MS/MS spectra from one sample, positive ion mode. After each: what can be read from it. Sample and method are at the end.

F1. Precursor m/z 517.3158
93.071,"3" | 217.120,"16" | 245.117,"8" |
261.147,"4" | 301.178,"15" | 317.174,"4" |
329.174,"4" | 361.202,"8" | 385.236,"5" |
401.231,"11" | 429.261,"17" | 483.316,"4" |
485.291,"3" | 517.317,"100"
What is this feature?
Best ion formula, uncertain: C30H45O7+. Another ion of the same compound would help confirm this. Observed at 217 s.

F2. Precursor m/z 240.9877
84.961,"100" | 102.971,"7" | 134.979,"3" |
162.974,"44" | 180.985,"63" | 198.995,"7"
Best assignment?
Likely inorganic or metal-containing ion. Estimated probability 0.80. Observed at 219 s.

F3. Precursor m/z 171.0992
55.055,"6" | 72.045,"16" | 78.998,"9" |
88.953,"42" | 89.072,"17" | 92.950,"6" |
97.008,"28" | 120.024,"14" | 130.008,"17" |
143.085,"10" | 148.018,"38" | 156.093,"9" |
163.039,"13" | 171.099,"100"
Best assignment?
Unassigned. Observed at 220 s.

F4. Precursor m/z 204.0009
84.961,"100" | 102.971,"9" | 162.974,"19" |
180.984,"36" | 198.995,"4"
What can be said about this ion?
Likely inorganic or metal-containing ion. Estimated probability 0.80. Observed at 218 s.

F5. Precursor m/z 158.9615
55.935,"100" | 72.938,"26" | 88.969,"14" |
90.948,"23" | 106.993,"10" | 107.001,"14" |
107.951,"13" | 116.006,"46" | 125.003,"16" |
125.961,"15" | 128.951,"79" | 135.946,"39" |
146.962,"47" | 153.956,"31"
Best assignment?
Likely inorganic or metal-containing ion. Estimated probability 0.80. Observed at 219 s.

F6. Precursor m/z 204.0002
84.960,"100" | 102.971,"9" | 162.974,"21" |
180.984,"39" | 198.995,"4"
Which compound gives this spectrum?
Likely inorganic or metal-containing ion. Estimated probability 0.80. Observed at 220 s.

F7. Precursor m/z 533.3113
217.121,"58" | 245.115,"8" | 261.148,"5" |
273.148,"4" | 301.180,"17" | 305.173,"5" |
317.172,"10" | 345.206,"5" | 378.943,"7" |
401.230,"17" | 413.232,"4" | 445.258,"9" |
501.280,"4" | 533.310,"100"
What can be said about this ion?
Best ion formula, uncertain: C30H45O8+. Another ion of the same compound would help confirm this. Observed at 217 s.

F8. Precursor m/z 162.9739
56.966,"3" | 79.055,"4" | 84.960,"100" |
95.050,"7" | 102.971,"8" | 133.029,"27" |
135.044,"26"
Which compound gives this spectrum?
Probably not a sample metabolite as such: calcium adduct ion, CaC3H7O3S+. Estimated probability 0.60. Observed at 219 s.

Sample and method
Organism: Givotia madagascariensis
MS platform: Q Exactive
Sample: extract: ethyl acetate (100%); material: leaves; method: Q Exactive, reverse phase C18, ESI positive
Project: sdiv ecometabolomics toydataset
Accession: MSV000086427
